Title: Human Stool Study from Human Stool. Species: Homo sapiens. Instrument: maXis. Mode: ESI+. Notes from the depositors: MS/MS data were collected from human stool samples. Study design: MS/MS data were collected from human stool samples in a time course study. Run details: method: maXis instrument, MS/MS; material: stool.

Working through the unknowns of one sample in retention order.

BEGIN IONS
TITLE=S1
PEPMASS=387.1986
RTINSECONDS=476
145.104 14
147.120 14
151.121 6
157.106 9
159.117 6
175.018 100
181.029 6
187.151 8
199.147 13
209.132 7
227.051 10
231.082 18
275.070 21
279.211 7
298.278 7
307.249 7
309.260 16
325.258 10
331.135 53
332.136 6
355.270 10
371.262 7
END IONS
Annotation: Mass differences fit C4H8 to 331.135. Tentative formulas, best first: C23H31O3S+, score 0.36. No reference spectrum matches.

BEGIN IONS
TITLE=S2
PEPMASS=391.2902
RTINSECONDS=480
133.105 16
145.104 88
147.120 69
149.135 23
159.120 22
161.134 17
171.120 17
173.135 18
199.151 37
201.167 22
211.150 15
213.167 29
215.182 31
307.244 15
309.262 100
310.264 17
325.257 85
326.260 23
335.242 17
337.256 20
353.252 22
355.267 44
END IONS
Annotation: Mass differences fit 2 H2O to 355.267, 3 H2O to 337.256. No formula scored well. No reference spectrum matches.

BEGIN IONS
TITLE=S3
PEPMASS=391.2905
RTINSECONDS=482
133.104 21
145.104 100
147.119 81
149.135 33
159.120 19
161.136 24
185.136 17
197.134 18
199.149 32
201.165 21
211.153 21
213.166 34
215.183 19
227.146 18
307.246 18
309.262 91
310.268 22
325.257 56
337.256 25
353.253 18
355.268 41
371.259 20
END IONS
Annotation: Mass differences fit 2 H2O to 355.268. Tentative formulas, best first: C21H43O4S+, score 0.08. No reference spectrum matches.

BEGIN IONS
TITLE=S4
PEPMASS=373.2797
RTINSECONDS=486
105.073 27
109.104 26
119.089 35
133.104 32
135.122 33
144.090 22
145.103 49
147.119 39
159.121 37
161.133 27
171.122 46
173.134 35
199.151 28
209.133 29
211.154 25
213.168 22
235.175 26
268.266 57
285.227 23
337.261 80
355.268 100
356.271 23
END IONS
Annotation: Mass differences fit H2O to 355.268, 2 H2O to 337.261. Tentative formulas, best first: C18H37N4O4+, score 0.14. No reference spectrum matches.

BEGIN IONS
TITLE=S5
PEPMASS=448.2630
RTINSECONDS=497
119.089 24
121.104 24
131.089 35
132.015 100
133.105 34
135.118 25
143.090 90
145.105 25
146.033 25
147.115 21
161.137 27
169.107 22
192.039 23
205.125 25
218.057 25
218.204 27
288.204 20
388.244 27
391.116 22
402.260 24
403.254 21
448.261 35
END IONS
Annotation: Mass differences fit CH2O2 to 402.260, C2H4O2 to 388.244. Fragments with one fitting formula: 135.118 C10H15+. No formula scored well. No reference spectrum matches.

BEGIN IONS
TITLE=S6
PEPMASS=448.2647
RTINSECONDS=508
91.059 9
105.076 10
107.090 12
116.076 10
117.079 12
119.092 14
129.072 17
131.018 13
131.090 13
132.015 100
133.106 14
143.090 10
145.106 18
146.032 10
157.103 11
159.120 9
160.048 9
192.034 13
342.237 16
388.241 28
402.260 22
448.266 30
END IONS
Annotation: Mass differences fit CH2O2 to 402.260, C2H4O2 to 388.241. No formula scored well. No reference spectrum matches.

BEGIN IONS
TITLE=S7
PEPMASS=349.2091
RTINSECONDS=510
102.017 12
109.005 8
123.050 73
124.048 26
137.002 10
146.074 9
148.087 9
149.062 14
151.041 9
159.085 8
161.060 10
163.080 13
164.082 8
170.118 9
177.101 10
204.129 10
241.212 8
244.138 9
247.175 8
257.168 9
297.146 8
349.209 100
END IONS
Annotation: Fragments with one fitting formula: 102.017 C3H4NO3+. No formula scored well. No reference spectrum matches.

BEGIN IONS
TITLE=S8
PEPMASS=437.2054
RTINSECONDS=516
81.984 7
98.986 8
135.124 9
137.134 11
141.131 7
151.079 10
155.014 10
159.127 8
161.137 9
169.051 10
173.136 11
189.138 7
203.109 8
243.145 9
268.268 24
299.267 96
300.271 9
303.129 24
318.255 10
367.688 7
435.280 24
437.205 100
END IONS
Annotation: Fragments with one fitting formula: 137.134 C10H17+. No formula scored well. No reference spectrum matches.

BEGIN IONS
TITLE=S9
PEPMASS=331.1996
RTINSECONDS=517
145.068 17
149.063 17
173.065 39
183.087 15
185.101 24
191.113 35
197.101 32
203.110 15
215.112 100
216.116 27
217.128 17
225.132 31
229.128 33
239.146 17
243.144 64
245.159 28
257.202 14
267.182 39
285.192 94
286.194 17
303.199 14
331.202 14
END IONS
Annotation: Mass differences fit CH2O2 to 285.192, CH2O2 + H2O to 267.182. No formula scored well. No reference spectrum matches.

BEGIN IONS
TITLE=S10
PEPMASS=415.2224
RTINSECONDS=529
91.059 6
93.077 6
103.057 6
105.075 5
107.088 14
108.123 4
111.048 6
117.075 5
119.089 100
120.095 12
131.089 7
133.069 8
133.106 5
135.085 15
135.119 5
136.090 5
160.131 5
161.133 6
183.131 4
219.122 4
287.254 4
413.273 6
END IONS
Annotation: Tentative composition C23H31N2O5+. This spectrum alone may not be enough to confirm it. Much of the strong signal is not assigned to this ion.

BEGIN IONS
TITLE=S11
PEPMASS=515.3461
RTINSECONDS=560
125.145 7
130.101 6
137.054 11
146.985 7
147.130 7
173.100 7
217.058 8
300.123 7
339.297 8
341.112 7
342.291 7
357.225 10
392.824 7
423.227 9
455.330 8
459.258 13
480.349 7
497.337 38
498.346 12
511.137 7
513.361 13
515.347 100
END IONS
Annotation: Mass differences fit H2O to 497.337. No formula scored well. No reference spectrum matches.

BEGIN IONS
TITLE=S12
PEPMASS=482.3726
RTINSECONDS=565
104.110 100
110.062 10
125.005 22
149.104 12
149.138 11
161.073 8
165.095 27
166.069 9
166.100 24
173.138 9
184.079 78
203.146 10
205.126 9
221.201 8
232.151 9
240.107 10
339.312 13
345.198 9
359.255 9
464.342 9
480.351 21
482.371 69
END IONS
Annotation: Fragments with one fitting formula: 149.138 C5H17N4O+, 110.062 C6H8NO+. No formula scored well. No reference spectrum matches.

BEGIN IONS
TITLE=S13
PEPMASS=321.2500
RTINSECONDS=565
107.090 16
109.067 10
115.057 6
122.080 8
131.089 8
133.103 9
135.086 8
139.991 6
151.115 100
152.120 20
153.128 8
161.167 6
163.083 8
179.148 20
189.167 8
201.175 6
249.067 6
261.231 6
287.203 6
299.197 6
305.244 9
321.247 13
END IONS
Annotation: Fragments with one fitting formula: 161.167 C8H21N2O+, 122.080 C4H12NO3+. No formula scored well. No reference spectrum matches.

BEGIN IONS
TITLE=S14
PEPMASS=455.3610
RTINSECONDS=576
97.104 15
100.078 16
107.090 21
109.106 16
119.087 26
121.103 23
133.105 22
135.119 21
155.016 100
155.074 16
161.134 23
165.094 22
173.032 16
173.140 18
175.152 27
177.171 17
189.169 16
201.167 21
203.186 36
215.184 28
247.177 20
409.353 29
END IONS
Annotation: Mass differences fit CH2O2 to 409.353. Fragments with one fitting formula: 121.103 C9H13+. No formula scored well. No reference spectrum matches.

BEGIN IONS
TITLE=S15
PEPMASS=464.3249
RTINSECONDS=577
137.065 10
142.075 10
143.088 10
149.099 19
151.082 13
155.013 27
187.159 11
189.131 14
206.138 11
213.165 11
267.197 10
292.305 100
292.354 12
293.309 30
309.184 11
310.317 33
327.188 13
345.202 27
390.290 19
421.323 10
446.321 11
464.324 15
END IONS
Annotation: Mass differences fit HNCO to 421.323. No formula scored well. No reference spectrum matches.

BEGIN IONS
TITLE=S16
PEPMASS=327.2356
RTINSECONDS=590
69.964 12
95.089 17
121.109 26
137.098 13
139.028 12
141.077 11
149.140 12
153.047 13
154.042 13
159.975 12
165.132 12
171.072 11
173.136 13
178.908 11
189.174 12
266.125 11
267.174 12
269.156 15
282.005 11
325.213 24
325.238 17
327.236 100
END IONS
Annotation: Tentative composition C22H31O2+. A better scan would help confirm this. Much of the strong signal is not assigned to this ion.

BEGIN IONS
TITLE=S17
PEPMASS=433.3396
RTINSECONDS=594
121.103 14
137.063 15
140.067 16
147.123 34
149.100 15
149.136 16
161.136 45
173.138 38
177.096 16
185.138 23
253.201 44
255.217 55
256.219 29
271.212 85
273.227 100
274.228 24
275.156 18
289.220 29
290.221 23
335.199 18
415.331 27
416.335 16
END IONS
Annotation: Mass differences fit H2O to 415.331. Fragments with one fitting formula: 121.103 C9H13+. No formula scored well. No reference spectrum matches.

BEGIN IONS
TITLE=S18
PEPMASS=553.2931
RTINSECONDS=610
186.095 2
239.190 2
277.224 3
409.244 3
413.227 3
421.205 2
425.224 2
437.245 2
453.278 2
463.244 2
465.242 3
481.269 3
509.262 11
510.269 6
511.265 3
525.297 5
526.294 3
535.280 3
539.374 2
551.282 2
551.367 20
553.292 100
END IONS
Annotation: Mass differences fit H2O to 535.280, CO to 525.297. No formula scored well. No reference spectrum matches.

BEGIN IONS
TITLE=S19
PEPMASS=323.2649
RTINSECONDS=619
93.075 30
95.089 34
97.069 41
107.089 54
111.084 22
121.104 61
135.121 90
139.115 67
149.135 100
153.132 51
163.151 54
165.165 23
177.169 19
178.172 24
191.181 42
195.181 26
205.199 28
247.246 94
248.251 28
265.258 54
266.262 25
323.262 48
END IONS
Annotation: No formula scored well. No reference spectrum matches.

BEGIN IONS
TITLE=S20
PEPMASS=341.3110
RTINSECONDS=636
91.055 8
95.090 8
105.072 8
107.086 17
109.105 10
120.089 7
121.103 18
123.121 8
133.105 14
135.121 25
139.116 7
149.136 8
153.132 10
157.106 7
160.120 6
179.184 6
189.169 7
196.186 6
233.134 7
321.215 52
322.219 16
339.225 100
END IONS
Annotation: Fragments with one fitting formula: 107.086 C8H11+. No formula scored well. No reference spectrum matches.

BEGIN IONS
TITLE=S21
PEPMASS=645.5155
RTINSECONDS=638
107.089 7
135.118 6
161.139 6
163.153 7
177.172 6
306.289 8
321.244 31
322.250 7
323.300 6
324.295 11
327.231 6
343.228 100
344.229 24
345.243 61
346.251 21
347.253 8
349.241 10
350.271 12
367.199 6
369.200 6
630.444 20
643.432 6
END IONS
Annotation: Fragments with one fitting formula: 161.139 C6H17N4O+, 135.118 C10H15+. No formula scored well. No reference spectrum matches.

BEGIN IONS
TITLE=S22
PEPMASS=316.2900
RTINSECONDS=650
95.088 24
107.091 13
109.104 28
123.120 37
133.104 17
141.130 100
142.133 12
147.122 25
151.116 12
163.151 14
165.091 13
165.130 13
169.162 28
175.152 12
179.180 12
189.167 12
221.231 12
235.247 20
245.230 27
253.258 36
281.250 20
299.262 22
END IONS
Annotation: Mass differences fit NH3 to 299.262. No formula scored well. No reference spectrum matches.
